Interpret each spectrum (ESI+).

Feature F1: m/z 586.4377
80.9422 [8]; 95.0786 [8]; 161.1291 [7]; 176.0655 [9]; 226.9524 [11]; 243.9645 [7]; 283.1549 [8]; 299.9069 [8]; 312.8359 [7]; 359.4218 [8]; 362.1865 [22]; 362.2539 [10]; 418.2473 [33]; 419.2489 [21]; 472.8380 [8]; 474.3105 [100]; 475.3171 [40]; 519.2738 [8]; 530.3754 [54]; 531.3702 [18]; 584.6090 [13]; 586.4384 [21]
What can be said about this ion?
Tentative composition C38H56N3O2+. This scan alone may not settle the call. Estimated probability 0.73. It comes off at 11.8 min.
Fragment ions: 161.1291 = C7H17N2O2+ | 362.1865 = C22H24N3O2+ | 418.2473 = C26H32N3O2+ | 474.3105 = C30H40N3O2+ | 530.3754 = C34H48N3O2+ loss of C4H8 | 586.4384 = C38H56N3O2+ precursor

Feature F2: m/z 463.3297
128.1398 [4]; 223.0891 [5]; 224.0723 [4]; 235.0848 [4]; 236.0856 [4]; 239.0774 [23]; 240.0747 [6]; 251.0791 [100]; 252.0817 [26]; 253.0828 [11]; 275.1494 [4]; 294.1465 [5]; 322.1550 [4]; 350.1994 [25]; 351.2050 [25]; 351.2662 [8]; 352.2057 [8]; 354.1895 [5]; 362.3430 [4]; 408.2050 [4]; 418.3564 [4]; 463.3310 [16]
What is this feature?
[M+H]+ of C30H42N2O2; a weak lead is 1,4-bis(octylamino)anthracene-9,10-dione, CCCCCCCCNc1ccc(NCCCCCCCC)c2c1C(=O)c1ccccc1C2=O or something close to it. Likely class: Anthracenes. Estimated probability 0.52. It comes off at 11.2 min.
Structure candidates for C30H42N2O2 [M+H]+, most likely first: 0.30 1,4-bis(2-ethylhexylamino)anthracene-9,10-dione, CCCCC(CC)CNc1ccc(NCC(CC)CCCC)c2c1C(=O)c1ccccc1C2=O | 0.15 1,4-bis(octylamino)anthracene-9,10-dione, CCCCCCCCNc1ccc(NCCCCCCCC)c2c1C(=O)c1ccccc1C2=O | 0.55 something else
Fragment ions: 235.0848 = C15H11N2O+ | 251.0791 = C15H11N2O2+ | 294.1465 = C19H20NO2+ | 351.2050 = C22H27N2O2+ | 351.2662 = C25H35O+ | 463.3310 = C30H43N2O2+ precursor

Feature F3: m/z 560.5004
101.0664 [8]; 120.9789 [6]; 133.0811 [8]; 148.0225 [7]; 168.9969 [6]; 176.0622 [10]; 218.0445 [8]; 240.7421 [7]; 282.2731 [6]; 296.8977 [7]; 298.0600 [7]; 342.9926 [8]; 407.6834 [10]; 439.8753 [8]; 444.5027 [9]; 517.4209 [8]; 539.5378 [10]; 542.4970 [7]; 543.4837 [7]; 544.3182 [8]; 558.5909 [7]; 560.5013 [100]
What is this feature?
The ion is C34H67NNaO3+. Another ion of the same compound would help confirm this. It comes off at 12.7 min.

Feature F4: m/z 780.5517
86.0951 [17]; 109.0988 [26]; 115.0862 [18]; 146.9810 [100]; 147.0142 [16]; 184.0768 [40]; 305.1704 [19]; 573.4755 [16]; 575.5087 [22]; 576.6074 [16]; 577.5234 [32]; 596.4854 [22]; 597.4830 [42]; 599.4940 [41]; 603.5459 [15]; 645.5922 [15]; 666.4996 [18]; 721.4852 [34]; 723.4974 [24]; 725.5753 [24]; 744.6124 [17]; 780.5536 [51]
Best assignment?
Likely the lipid PC 34:2 (C42H80NO8P, [M+Na]+). Estimated probability 0.90. It comes off at 12.2 min.
Fragment ions: 86.0951 = C5H12N+ | 146.9810 = C2H5NaO4P+ | 305.1704 = C16H26NaO4+ | 576.6074 = C39H78NO+ | 723.4974 = C39H73NaO8P+ loss of C3H7N | 780.5536 = C42H80NNaO8P+ precursor

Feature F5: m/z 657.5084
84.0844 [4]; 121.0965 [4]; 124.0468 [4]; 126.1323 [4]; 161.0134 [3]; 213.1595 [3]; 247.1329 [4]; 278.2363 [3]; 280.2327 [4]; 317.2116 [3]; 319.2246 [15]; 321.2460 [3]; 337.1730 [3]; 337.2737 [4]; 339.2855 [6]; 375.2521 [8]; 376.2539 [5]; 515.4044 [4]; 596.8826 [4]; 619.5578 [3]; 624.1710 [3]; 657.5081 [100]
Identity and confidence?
Tentative composition C39H70NaO6+. Another ion of the same compound would help confirm this. It comes off at 11.8 min.

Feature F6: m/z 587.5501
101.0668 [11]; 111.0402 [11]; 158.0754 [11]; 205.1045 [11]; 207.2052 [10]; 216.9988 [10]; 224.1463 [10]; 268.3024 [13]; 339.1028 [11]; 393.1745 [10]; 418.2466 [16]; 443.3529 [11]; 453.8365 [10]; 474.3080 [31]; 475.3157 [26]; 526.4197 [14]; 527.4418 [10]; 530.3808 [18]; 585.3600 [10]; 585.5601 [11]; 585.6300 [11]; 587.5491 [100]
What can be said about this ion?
The ion is C36H72N2NaO2+. Another ion of the same compound would help confirm this. Much of the strong signal is not assigned to this ion. It comes off at 11.7 min.

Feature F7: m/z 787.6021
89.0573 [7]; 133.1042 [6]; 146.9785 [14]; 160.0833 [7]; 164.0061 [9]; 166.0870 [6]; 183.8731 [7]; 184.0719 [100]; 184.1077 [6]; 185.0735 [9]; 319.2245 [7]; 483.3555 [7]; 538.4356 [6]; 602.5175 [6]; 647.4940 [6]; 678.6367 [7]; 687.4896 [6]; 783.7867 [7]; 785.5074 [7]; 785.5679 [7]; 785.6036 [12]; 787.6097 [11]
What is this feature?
Tentative composition C43H84N2O8P+. It comes off at 12.2 min.
Fragment ions: 166.0870 = C9H12NO2+ | 184.1077 = C6H19NO3P+ | 319.2245 = C20H31O3+ | 538.4356 = C32H61NO3P+ | 647.4940 = C36H72O7P+ | 687.4896 = C38H72O8P+

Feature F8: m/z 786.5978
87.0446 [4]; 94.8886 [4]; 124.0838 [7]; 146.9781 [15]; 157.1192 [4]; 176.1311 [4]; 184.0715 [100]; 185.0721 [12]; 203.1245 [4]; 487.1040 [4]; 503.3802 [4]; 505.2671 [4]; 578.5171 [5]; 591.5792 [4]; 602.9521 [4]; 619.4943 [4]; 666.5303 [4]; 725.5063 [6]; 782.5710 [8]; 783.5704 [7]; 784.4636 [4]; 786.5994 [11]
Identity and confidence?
Tentative composition C44H85NO8P+. Likely class: Glycerophospholipids. Estimated probability 0.90. It comes off at 11.6 min.
Fragment ions: 87.0446 = C4H7O2+ | 786.5994 = C44H85NO8P+ precursor

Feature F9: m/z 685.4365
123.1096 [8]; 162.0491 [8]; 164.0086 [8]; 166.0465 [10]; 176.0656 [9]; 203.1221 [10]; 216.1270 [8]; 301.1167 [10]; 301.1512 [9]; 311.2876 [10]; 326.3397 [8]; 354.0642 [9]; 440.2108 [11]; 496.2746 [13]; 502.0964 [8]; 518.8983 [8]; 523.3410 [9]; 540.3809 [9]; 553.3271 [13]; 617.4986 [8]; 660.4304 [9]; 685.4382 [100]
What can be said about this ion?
The ion is C42H63NaO4P+. Another ion of the same compound would help confirm this. It comes off at 12.9 min.

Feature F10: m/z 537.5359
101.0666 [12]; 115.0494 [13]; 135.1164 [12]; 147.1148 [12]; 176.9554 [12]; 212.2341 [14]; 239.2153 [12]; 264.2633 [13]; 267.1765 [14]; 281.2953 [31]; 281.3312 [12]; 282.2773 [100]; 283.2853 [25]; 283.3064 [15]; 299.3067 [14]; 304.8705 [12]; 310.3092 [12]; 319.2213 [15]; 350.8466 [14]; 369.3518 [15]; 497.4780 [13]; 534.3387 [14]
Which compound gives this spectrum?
The ion is C34H69N2O2+. This scan alone may not settle the call. It comes off at 11.3 min.

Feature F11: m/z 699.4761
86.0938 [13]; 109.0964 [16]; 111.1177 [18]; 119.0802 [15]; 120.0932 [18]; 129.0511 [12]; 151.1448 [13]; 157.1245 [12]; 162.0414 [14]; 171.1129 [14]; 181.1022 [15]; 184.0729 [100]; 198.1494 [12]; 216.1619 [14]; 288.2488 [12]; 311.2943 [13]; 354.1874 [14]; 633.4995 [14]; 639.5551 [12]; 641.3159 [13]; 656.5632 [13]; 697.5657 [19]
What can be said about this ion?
Low-mass fragments fit 119.0802 C4H11N2O2+, 111.1177 C8H15+. No confident formula. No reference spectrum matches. It comes off at 11.4 min.

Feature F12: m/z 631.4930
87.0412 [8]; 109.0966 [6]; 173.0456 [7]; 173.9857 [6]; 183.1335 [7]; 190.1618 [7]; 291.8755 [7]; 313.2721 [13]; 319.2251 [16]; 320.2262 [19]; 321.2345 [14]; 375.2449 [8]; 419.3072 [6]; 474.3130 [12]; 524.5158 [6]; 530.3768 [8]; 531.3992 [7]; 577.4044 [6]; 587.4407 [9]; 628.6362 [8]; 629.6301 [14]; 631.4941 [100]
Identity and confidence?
Tentative composition C39H67O6+. This scan alone may not settle the call. It comes off at 11.8 min.

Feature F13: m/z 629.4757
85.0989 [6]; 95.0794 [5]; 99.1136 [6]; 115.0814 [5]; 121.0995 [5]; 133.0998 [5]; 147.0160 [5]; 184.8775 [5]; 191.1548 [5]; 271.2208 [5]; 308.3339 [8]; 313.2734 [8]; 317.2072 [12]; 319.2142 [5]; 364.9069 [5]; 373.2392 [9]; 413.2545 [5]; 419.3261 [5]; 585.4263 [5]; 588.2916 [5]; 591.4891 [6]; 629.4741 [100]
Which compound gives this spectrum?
Tentative composition C37H66NaO6+. Another ion of the same compound would help confirm this. It comes off at 11.2 min.

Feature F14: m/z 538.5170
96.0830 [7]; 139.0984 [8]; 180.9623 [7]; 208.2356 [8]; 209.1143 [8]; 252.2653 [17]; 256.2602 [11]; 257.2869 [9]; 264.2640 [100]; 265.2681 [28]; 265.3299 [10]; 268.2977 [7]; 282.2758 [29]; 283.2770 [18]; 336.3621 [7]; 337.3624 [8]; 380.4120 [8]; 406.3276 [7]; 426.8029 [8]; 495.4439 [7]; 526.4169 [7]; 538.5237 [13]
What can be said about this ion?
The ion is C34H68NO3+. Much of the strong signal is not assigned to this ion. It comes off at 12.6 min.

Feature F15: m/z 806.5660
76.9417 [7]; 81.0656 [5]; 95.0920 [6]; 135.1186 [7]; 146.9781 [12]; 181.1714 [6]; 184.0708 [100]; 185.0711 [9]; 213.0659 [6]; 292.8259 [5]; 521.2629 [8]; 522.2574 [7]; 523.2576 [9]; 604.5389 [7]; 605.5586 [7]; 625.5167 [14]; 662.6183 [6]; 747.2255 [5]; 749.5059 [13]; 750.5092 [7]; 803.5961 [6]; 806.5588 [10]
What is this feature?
Tentative composition C46H81NO8P+. Estimated probability 0.74. It comes off at 13.3 min.
Fragment ions: 213.0659 = C10H14O3P+ | 521.2629 = C28H42O7P+ | 522.2574 = C27H41NO7P+ | 749.5059 = C43H74O8P+ loss of C3H7N | 750.5092 = C42H73NO8P+ loss of C4H8 | 806.5588 = C46H81NO8P+ precursor

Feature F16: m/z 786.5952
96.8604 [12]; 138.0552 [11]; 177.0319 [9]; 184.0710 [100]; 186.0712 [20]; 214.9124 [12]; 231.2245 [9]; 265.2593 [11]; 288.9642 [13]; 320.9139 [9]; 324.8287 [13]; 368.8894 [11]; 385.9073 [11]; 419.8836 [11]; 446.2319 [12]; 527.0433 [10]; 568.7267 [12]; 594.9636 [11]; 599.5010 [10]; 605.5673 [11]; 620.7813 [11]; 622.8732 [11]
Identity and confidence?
The ion is C44H85NO8P+. This scan alone may not settle the call. Much of the strong signal is not assigned to this ion. It comes off at 13.5 min.

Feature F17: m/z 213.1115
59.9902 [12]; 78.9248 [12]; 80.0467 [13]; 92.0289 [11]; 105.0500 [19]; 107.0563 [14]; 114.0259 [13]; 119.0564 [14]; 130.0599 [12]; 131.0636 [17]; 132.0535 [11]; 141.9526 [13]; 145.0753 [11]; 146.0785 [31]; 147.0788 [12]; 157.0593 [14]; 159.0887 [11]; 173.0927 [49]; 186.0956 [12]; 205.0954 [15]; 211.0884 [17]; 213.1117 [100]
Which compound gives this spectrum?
No confident formula. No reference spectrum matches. It comes off at 13.2 min.

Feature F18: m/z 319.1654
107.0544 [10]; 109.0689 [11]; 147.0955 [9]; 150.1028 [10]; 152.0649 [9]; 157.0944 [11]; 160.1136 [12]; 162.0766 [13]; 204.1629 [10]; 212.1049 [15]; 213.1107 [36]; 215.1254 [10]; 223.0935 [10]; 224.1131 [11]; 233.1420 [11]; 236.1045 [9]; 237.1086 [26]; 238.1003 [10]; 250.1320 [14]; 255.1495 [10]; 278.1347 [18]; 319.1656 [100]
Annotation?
Mass differences fit CH2O2 + H2O to 255.1495. No confident formula. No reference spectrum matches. It comes off at 13.2 min.

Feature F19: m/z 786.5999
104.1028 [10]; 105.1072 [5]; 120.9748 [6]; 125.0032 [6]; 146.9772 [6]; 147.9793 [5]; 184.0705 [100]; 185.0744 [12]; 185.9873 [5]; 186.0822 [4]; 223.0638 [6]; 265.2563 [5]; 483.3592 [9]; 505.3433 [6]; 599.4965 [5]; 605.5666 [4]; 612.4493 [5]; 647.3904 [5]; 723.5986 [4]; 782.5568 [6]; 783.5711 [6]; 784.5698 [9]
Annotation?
The ion is C44H85NO8P+. It comes off at 12.7 min.

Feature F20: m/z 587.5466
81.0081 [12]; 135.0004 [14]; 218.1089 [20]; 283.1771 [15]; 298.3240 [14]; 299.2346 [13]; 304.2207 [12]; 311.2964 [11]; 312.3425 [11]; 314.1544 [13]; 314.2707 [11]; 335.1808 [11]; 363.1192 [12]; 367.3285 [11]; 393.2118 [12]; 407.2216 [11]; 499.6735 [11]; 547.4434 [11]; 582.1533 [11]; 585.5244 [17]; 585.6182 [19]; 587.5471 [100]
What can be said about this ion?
Tentative composition C36H72N2NaO2+. Another ion of the same compound would help confirm this. It comes off at 11.2 min.

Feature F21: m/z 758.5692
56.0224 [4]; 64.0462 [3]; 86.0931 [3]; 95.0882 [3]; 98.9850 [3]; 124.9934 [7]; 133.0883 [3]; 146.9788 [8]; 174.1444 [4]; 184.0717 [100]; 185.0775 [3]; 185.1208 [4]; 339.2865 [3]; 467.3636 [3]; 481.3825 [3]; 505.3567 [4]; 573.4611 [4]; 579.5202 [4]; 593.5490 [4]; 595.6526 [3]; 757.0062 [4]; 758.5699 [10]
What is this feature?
Likely formula C42H80NO8P ([M+H]+, ion C42H81NO8P+). Likely class: Glycerophospholipids. Estimated probability 0.96. It comes off at 12.1 min.
Fragment ions: 573.4611 = C33H66O5P+ | 758.5699 = C42H81NO8P+ precursor

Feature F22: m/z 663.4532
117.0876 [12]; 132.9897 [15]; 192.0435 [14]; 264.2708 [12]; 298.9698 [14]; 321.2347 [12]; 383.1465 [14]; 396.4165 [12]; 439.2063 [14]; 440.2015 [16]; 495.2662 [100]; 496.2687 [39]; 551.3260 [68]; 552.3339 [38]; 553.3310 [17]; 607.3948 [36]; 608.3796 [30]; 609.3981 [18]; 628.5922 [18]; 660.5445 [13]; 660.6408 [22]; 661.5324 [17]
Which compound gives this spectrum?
Likely formula C42H63O4P ([M+H]+, ion C42H64O4P+). It comes off at 12.9 min.

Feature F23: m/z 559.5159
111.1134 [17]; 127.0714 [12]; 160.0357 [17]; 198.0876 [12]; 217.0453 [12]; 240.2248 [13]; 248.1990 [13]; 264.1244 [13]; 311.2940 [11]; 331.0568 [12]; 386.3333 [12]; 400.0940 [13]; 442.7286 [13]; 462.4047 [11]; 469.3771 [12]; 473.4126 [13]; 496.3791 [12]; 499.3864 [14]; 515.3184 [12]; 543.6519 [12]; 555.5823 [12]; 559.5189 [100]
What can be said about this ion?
The ion is C34H68N2NaO2+. Another ion of the same compound would help confirm this. It comes off at 11.2 min.

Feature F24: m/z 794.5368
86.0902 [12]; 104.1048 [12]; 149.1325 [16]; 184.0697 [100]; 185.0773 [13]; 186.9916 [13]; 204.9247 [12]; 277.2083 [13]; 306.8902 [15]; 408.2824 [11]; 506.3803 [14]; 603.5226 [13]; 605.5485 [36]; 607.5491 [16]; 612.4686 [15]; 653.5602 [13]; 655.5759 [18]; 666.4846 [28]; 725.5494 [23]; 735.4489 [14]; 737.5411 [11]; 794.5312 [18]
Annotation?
Tentative composition C42H78NNaO9P+. Another ion of the same compound would help confirm this. Estimated probability 0.52. It comes off at 13.3 min.
Fragment ions: 149.1325 = C11H17+ | 185.0773 = C7H14NaO4+ | 653.5602 = C40H78O4P+ | 735.4489 = C39H69NaO9P+ loss of C3H9N | 794.5312 = C42H78NNaO9P+ precursor

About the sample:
Study organism: Homo sapiens
Instrument: maXis
Preparation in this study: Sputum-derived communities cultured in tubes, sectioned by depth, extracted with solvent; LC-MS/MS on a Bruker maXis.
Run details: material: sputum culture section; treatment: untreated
Data set: 3D WinCF Tubes
